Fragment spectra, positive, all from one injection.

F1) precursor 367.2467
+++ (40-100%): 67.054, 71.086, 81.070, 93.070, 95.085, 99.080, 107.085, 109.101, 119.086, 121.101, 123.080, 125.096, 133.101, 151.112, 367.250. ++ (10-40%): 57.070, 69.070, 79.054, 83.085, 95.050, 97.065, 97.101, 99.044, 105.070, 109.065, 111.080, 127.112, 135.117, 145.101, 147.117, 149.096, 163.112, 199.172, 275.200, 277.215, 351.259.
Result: Tentative composition C19H36NaO5+. Observed at 301 s.
Assigned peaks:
  57.070 = C4H9+
  67.054 = C5H7+
  69.070 = C5H9+
  71.086 = C5H11+
  79.054 = C6H7+
  81.070 = C6H9+
  83.085 = C6H11+
  93.070 = C7H9+
  95.050 = C6H7O+
  95.085 = C7H11+
  97.065 = C6H9O+
  97.101 = C7H13+
  99.044 = C5H7O2+
  99.080 = C6H11O+
  105.070 = C8H9+
  107.085 = C8H11+
  109.065 = C7H9O+
  109.101 = C8H13+
  111.080 = C7H11O+
  119.086 = C9H11+
  127.112 = C8H15O+
  133.101 = C10H13+
  135.117 = C10H15+
  145.101 = C11H13+
  147.117 = C11H15+
  149.096 = C10H13O+
  151.112 = C10H15O+
  163.112 = C11H15O+
  367.250 = precursor

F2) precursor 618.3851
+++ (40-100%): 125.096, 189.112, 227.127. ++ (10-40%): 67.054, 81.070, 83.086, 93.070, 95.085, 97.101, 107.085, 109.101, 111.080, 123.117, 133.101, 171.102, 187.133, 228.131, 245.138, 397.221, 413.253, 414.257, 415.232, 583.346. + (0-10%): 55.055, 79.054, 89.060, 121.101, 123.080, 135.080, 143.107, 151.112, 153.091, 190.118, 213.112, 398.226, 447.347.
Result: Tentative composition C31H56NO11+. Observed at 301 s.
Assigned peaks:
  55.055 = C4H7+
  67.054 = C5H7+
  79.054 = C6H7+
  81.070 = C6H9+
  83.086 = C6H11+
  89.060 = C4H9O2+
  93.070 = C7H9+
  95.085 = C7H11+
  97.101 = C7H13+
  107.085 = C8H11+
  109.101 = C8H13+
  111.080 = C7H11O+
  123.117 = C9H15+
  133.101 = C10H13+
  143.107 = C8H15O2+
  151.112 = C10H15O+
  153.091 = C9H13O2+
  171.102 = C9H15O3+
  187.133 = C10H19O3+
  189.112 = C9H17O4+
  213.112 = C11H17O4+
  227.127 = C12H19O4+
  245.138 = C12H21O5+
  397.221 = C21H33O7+
  413.253 = C22H37O7+
  415.232 = C21H35O8+
  447.347 = C28H47O4+
  583.346 = C31H51O10+

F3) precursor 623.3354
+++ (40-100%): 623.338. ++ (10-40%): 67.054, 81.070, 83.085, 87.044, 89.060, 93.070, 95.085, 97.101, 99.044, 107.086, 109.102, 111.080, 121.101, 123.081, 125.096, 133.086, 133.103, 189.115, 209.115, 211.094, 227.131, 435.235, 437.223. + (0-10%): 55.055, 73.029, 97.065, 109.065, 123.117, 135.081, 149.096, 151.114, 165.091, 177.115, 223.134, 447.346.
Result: Likely formula C31H52O11 ([M+Na]+, ion C31H52NaO11+). A better scan would help confirm this. Observed at 301 s.
Assigned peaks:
  55.055 = C4H7+
  67.054 = C5H7+
  73.029 = C3H5O2+
  81.070 = C6H9+
  83.085 = C6H11+
  87.044 = C4H7O2+
  89.060 = C4H9O2+
  93.070 = C7H9+
  95.085 = C7H11+
  97.065 = C6H9O+
  97.101 = C7H13+
  99.044 = C5H7O2+
  107.086 = C8H11+
  109.065 = C7H9O+
  109.102 = C8H13+
  111.080 = C7H11O+
  123.117 = C9H15+
  133.086 = C6H13O3+
  133.103 = C10H13+
  149.096 = C10H13O+
  165.091 = C10H13O2+
  223.134 = C13H19O3+
  623.338 = precursor

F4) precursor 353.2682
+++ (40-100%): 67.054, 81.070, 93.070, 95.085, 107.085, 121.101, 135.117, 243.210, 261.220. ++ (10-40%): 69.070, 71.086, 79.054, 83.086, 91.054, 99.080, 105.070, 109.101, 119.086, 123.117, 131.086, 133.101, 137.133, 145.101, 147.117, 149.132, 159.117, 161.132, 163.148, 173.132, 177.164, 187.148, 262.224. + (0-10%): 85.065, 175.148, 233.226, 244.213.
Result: A weak lead: MG 18:3, C21H36O4, [M+H]+. Observed at 301 s.
Assigned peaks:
  67.054 = C5H7+
  69.070 = C5H9+
  71.086 = C5H11+
  79.054 = C6H7+
  81.070 = C6H9+
  83.086 = C6H11+
  85.065 = C5H9O+
  91.054 = C7H7+
  93.070 = C7H9+
  95.085 = C7H11+
  99.080 = C6H11O+
  105.070 = C8H9+
  107.085 = C8H11+
  109.101 = C8H13+
  119.086 = C9H11+
  123.117 = C9H15+
  131.086 = C10H11+
  133.101 = C10H13+
  135.117 = C10H15+
  137.133 = C10H17+
  145.101 = C11H13+
  147.117 = C11H15+
  149.132 = C11H17+
  159.117 = C12H15+
  161.132 = C12H17+
  163.148 = C12H19+
  173.132 = C13H17+
  175.148 = C13H19+
  177.164 = C13H21+
  187.148 = C14H19+
  233.226 = C17H29+
  243.210 = C18H27+
  261.220 = C18H29O+

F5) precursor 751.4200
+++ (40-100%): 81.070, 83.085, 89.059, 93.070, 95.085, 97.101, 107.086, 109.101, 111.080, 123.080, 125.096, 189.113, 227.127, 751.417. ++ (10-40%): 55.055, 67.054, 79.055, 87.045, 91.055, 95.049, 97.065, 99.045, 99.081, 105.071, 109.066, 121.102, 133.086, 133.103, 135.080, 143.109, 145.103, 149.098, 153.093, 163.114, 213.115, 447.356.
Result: Low-mass fragments fit 97.101 C7H13+, 91.055 C7H7+, 89.059 C4H9O2+, 87.045 C4H7O2+, 83.085 C6H11+, 79.055 C6H7+, 67.054 C5H7+, 55.055 C4H7+. Observed at 302 s.

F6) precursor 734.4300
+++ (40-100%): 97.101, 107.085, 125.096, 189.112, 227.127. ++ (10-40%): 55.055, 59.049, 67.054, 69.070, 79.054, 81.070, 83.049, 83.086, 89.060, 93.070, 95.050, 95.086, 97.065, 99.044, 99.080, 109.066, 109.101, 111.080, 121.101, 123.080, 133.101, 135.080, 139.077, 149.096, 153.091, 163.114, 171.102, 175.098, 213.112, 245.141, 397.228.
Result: Candidate ion formulas, none certain: C36H64NO14+ 0.10. Low-mass fragments fit 97.101 C7H13+, 89.060 C4H9O2+, 83.086 C6H11+, 69.070 C5H9+, 67.054 C5H7+, 59.049 C3H7O+, 55.055 C4H7+. Observed at 302 s.

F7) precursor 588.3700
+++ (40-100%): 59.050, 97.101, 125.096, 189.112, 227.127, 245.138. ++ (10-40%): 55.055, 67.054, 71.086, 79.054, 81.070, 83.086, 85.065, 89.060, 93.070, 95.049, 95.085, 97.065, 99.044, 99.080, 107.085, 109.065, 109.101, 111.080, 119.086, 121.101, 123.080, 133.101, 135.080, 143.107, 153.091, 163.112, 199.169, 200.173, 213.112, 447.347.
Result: Likely formula C30H50O10 ([M+NH4]+, ion C30H54NO10+). A better scan would help confirm this. Observed at 303 s.
Assigned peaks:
  55.055 = C4H7+
  59.050 = C3H7O+
  67.054 = C5H7+
  71.086 = C5H11+
  79.054 = C6H7+
  81.070 = C6H9+
  83.086 = C6H11+
  85.065 = C5H9O+
  89.060 = C4H9O2+
  93.070 = C7H9+
  95.049 = C6H7O+
  95.085 = C7H11+
  97.065 = C6H9O+
  97.101 = C7H13+
  99.044 = C5H7O2+
  99.080 = C6H11O+
  107.085 = C8H11+
  109.065 = C7H9O+
  109.101 = C8H13+
  111.080 = C7H11O+
  119.086 = C9H11+
  133.101 = C10H13+
  143.107 = C8H15O2+
  153.091 = C9H13O2+
  163.112 = C11H15O+
  189.112 = C9H17O4+
  199.169 = C12H23O2+
  213.112 = C11H17O4+
  227.127 = C12H19O4+
  245.138 = C12H21O5+
  447.347 = C28H47O4+

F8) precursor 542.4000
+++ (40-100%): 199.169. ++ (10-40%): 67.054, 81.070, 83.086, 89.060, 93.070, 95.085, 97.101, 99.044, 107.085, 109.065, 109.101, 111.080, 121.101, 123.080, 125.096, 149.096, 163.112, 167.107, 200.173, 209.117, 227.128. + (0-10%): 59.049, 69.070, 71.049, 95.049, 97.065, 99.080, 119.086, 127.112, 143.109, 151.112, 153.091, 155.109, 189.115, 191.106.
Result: Tentative composition C30H56NO7+. A better scan would help confirm this. Observed at 303 s.
Assigned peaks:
  59.049 = C3H7O+
  67.054 = C5H7+
  69.070 = C5H9+
  71.049 = C4H7O+
  81.070 = C6H9+
  83.086 = C6H11+
  93.070 = C7H9+
  95.049 = C6H7O+
  95.085 = C7H11+
  97.065 = C6H9O+
  97.101 = C7H13+
  99.044 = C5H7O2+
  99.080 = C6H11O+
  107.085 = C8H11+
  109.065 = C7H9O+
  109.101 = C8H13+
  111.080 = C7H11O+
  119.086 = C9H11+
  127.112 = C8H15O+
  149.096 = C10H13O+
  151.112 = C10H15O+
  153.091 = C9H13O2+
  163.112 = C11H15O+
  167.107 = C10H15O2+
  191.106 = C12H15O2+
  199.169 = C12H23O2+
  209.117 = C12H17O3+
  227.128 = C12H19O4+
Ranked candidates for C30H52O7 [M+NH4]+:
  Pseudodehydrothyrsiferol, C=C(CCC(O)C1(C)CCC(C(C)(C)O)O1)C1CCC2OC(C3(C)CCC(C(C)(C)O)O3)CCC2(C)O1, p=16%
  CC(CO)C1CCC(C)(C2CCC(C)(C3CCC(C4(C)CCC(C5(C)CCC(C(C)(C)O)O5)O4)O3)O2)O1, p=3%
  something else, p=81%

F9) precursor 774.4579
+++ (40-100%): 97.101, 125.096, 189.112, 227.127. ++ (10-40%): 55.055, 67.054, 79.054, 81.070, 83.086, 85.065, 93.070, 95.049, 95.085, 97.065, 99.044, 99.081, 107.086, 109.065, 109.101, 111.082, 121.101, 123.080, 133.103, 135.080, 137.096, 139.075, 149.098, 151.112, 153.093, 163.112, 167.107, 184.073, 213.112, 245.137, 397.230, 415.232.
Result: Low-mass fragments fit 111.082 C7H11O+, 97.101 C7H13+, 83.086 C6H11+, 67.054 C5H7+, 55.055 C4H7+. Observed at 304 s.

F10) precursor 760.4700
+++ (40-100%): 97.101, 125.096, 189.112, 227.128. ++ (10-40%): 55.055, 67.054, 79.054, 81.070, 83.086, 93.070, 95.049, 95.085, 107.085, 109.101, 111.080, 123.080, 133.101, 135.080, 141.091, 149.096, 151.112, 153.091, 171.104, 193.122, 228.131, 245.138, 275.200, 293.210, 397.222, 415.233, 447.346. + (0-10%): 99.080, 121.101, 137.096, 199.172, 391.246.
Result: Low-mass fragments fit 97.101 C7H13+, 83.086 C6H11+, 67.054 C5H7+, 55.055 C4H7+. Observed at 304 s.

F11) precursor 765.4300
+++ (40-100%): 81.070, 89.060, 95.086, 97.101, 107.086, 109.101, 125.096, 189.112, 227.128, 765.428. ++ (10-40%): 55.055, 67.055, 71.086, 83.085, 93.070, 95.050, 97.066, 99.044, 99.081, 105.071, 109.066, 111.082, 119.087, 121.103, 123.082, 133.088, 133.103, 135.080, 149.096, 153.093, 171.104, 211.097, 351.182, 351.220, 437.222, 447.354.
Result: Low-mass fragments fit 111.082 C7H11O+, 97.101 C7H13+, 95.086 C7H11+, 89.060 C4H9O2+, 83.085 C6H11+, 71.086 C5H11+, 67.055 C5H7+, 55.055 C4H7+. Observed at 306 s.

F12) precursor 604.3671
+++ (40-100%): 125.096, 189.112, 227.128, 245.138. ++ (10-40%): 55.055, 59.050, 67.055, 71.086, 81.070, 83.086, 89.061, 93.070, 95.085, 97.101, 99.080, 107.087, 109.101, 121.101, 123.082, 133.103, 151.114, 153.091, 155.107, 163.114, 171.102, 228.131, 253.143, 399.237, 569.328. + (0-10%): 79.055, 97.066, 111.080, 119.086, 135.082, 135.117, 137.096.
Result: Tentative composition C30H54NO11+. Observed at 306 s.
Assigned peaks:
  55.055 = C4H7+
  59.050 = C3H7O+
  67.055 = C5H7+
  71.086 = C5H11+
  79.055 = C6H7+
  81.070 = C6H9+
  83.086 = C6H11+
  89.061 = C4H9O2+
  93.070 = C7H9+
  95.085 = C7H11+
  97.066 = C6H9O+
  97.101 = C7H13+
  99.080 = C6H11O+
  107.087 = C8H11+
  109.101 = C8H13+
  111.080 = C7H11O+
  119.086 = C9H11+
  135.117 = C10H15+
  137.096 = C9H13O+
  153.091 = C9H13O2+
  155.107 = C9H15O2+
  171.102 = C9H15O3+
  189.112 = C9H17O4+
  227.128 = C12H19O4+
  245.138 = C12H21O5+
  253.143 = C14H21O4+
  399.237 = C21H35O7+
  569.328 = C30H49O10+

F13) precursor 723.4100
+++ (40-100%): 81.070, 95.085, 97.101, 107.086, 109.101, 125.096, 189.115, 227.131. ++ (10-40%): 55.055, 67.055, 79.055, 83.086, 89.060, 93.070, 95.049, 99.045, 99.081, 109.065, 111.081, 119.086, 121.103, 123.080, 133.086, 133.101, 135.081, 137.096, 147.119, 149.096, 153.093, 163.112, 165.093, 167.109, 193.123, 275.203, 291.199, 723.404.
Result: Low-mass fragments fit 133.101 C10H13+, 119.086 C9H11+, 97.101 C7H13+, 89.060 C4H9O2+, 83.086 C6H11+, 79.055 C6H7+, 67.055 C5H7+, 55.055 C4H7+. Observed at 306 s.

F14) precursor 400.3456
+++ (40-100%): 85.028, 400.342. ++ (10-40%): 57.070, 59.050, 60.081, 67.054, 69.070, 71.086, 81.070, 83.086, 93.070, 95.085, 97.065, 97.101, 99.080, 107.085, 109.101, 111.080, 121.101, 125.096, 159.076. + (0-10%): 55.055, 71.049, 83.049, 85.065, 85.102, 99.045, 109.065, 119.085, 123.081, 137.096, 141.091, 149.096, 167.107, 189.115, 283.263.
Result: Tentative composition C23H46NO4+. Likely class: Fatty Acyls. A better scan would help confirm this. Observed at 307 s.
Assigned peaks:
  55.055 = C4H7+
  57.070 = C4H9+
  59.050 = C3H7O+
  60.081 = C3H10N+
  67.054 = C5H7+
  69.070 = C5H9+
  71.049 = C4H7O+
  71.086 = C5H11+
  81.070 = C6H9+
  83.049 = C5H7O+
  83.086 = C6H11+
  85.028 = C4H5O2+
  85.065 = C5H9O+
  85.102 = C6H13+
  93.070 = C7H9+
  95.085 = C7H11+
  97.065 = C6H9O+
  97.101 = C7H13+
  99.045 = C5H7O2+
  99.080 = C6H11O+
  107.085 = C8H11+
  109.065 = C7H9O+
  109.101 = C8H13+
  111.080 = C7H11O+
  119.085 = C9H11+
  137.096 = C9H13O+
  141.091 = C8H13O2+
  149.096 = C10H13O+
  167.107 = C10H15O2+
  283.263 = C18H35O2+
  400.342 = precursor

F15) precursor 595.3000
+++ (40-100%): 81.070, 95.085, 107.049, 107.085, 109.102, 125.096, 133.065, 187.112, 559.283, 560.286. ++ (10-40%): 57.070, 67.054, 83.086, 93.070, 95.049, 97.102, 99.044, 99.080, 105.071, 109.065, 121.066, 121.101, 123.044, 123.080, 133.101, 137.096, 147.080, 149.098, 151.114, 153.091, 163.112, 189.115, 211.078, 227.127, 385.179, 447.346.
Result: Mass differences fit 2 H2O to 559.283. Low-mass fragments fit 109.102 C8H13+, 97.102 C7H13+, 83.086 C6H11+, 67.054 C5H7+, 57.070 C4H9+. Observed at 307 s.

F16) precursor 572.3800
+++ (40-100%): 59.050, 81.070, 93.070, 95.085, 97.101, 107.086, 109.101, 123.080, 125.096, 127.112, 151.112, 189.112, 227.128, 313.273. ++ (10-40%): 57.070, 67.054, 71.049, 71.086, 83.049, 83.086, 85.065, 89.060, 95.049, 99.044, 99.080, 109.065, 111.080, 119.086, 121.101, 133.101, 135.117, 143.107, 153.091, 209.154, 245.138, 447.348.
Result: Candidate ion formulas, none certain: C30H54NO9+ 0.19. Low-mass fragments fit 133.101 C10H13+, 97.101 C7H13+, 89.060 C4H9O2+, 83.086 C6H11+, 71.086 C5H11+, 67.054 C5H7+, 59.050 C3H7O+, 57.070 C4H9+. Observed at 307 s.

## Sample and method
Species: Homo sapiens
Acquired on: Q Exactive
Preparation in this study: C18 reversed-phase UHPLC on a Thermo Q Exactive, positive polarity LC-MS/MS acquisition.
Material: feces
Method: C18 RP-UHPLC, positive mode, Q Exactive
Dataset: ONR HumanStudy
